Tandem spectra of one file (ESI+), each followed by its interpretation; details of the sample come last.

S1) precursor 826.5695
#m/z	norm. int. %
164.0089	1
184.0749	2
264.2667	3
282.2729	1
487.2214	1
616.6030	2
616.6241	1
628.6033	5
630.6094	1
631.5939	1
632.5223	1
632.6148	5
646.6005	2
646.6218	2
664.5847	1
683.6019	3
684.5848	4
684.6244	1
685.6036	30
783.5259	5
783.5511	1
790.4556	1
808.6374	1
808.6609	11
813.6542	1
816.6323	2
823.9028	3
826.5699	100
Tentatively the lipid PE O-42:7 (C47H82NO7P, [M+Na]+). Another ion of the same compound would help confirm this. Confidence 0.66. tR 7.8 min.
Peak formulas, by exact mass: 826.5699 precursor; 683.6019 C45H79O4+; 264.2667 C16H35NNa+; 184.0749 C12H10NO+

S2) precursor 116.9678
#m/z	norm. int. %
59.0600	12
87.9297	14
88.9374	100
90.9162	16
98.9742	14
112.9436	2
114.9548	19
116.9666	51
Likely inorganic or metal-containing ion. Confidence 0.80. tR 7.8 min.

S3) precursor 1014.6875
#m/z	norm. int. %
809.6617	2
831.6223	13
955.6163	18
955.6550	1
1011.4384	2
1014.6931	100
Tentatively the lipid PC 52:11 (C60H98NO8P, [M+Na]+). Confidence 0.53. tR 7.9 min.
Peak formulas, by exact mass: 1014.6931 precursor; 955.6163 C57H89NaO8P+

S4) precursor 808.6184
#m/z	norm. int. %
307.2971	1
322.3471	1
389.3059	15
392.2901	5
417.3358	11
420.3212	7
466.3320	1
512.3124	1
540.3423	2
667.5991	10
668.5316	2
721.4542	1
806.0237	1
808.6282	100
Tentatively the lipid PE O-42:5 (C47H86NO7P, [M+H]+). Confidence 0.57. tR 8.1 min.
Peak formulas, by exact mass: 808.6282 precursor; 540.3423 C29H51NO6P+; 512.3124 C27H47NO6P+; 466.3320 C23H49NO6P+; 417.3358 C27H45O3+; 389.3059 C25H41O3+; 322.3471 C22H44N+

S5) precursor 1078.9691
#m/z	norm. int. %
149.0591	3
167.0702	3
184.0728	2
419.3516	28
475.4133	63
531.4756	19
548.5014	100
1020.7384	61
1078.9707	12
Composition C70H128NO6+; not identified further. Another ion of the same compound would help confirm this. Some main peaks are unassigned, so the spectrum may be mixed. tR 8.2 min.

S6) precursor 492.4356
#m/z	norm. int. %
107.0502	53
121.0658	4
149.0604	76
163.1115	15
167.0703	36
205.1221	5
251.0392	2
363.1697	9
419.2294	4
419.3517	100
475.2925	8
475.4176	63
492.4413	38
Tentatively octadecyl 3-(3-tert-butyl-4-hydroxyphenyl)propanoate, CCCCCCCCCCCCCCCCCCOC(=O)CCc1ccc(O)c(C(C)(C)C)c1 or a related isomer (C31H54O3, [M+NH4]+). Confidence 0.68. tR 8.2 min.
Peak formulas, by exact mass: 492.4413 precursor; 475.4176 C31H55O3+; 419.3517 C27H47O3+; 205.1221 C13H17O2+; 167.0703 C9H11O3+; 163.1115 C11H15O+; 149.0604 C9H9O2+; 121.0658 C8H9O+; 107.0502 C7H7O+
Possible structures for C31H54O3 [M+NH4]+ (probability): 0.68 octadecyl 3-(3-tert-butyl-4-hydroxyphenyl)propanoate, CCCCCCCCCCCCCCCCCCOC(=O)CCc1ccc(O)c(C(C)(C)C)c1; 0.04 tetradecyl 3-(3,5-ditert-butyl-4-hydroxyphenyl)propanoate, CCCCCCCCCCCCCCOC(=O)CCc1cc(C(C)(C)C)c(O)c(C(C)(C)C)c1; 0.28 not listed

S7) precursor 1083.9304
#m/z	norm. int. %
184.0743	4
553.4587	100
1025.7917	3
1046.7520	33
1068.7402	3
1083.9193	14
Tentative composition C70H124NaO6+. Another ion of the same compound would help confirm this. Some main peaks are unassigned, so the spectrum may be mixed. tR 8.3 min.

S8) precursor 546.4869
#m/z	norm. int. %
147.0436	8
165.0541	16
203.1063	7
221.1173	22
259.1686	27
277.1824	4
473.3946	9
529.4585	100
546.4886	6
Composition C35H64NO3+; not identified further. tR 8.5 min.

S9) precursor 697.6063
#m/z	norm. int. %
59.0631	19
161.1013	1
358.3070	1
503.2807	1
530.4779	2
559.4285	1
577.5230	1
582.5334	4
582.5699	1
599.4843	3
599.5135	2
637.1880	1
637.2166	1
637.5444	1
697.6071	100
Tentative composition C41H81N2O6+. Another ion of the same compound would help confirm this. tR 8.8 min.

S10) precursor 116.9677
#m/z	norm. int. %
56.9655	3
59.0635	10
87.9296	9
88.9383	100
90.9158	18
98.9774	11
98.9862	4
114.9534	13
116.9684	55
Likely inorganic or metal-containing ion. Confidence 0.80. tR 8.8 min.

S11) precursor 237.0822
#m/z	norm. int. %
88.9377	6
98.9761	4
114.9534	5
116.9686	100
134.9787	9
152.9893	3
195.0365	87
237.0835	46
Probably not a sample metabolite as such: calcium adduct ion, CaC8H21O3S+. Confidence 0.93. tR 8.9 min.

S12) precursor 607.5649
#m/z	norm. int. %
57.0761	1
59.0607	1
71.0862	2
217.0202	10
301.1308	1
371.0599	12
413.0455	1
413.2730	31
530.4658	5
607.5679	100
Tentative composition C39H75O4+. This scan alone may not settle the call. tR 9.0 min.

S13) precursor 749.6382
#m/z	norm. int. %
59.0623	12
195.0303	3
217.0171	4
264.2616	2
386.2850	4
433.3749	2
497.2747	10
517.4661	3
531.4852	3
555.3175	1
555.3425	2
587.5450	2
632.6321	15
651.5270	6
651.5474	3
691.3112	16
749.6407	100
Tentative composition C45H85N2O6+. Another ion of the same compound would help confirm this. tR 9.0 min.

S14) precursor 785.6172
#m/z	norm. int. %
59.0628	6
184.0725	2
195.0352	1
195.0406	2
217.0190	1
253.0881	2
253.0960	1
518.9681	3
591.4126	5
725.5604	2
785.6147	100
Tentative composition C44H86N2O7P+. This scan alone may not settle the call. Confidence 0.71. tR 9.0 min.
Peak formulas, by exact mass: 785.6147 precursor; 725.5604 C41H78N2O6P+; 591.4126 C30H60N2O7P+; 195.0406 C8H7N2O4+; 184.0725 C5H15NO4P+

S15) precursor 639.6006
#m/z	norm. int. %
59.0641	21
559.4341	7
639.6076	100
Tentative composition C42H80NaO2+. Another ion of the same compound would help confirm this. tR 9.0 min.

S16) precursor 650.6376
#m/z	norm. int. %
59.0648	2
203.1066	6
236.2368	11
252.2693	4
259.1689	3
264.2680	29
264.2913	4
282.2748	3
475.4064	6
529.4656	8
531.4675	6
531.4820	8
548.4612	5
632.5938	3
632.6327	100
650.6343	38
Tentatively the lipid Cer 42:1;O2 (C42H83NO3, [M+H]+). Confidence 0.52. tR 9.0 min.
Peak formulas, by exact mass: 632.6327 C42H82NO2+; 264.2680 C18H34N+; 252.2693 C17H34N+; 236.2368 C16H30N+

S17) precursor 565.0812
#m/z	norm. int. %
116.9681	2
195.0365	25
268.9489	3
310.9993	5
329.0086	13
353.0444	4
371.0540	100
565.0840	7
Formula candidates: C16H27N2O16P2+ 0.45. tR 9.1 min.

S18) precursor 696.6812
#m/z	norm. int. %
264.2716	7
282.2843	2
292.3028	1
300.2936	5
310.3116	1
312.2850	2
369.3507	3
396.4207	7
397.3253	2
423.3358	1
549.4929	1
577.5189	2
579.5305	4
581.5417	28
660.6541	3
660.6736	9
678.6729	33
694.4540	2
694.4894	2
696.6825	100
Precursor loses H2O to 678.6729. Formula candidates: C44H90NO4+ 0.85. If right, neutral C44H89NO4, [M+H]+. Under C44H90NO4+: fragment formulas: 678.6729 C44H88NO3+, 396.4207 C26H54NO+, 369.3507 C27H45+. tR 9.1 min.

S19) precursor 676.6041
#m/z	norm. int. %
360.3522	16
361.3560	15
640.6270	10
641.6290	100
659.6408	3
Likely inorganic or metal-containing ion. Confidence 0.80. tR 9.3 min.

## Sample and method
Organism: Mus musculus
Method: positive ion mode
Health: diabetic
Genotype: db/db diabetic
Material: Retina
Dataset: Metabolomics Workbench ST000667 - GNPS - Diabetic Microvascular Plasma/Tissue Comparison
